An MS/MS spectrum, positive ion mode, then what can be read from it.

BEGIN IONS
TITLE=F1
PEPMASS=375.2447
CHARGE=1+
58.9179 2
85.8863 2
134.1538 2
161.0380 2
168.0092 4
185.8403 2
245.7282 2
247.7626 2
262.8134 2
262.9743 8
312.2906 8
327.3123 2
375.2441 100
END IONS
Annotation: Tentative composition C21H36NaO4+. Another ion of the same compound would help confirm this. RT = 1613 s CE 20.

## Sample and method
Source: Homo sapiens
Mass spectrometer: Bruker TIMS tof MS
Material: urine
Extract: untreated raw urine
Run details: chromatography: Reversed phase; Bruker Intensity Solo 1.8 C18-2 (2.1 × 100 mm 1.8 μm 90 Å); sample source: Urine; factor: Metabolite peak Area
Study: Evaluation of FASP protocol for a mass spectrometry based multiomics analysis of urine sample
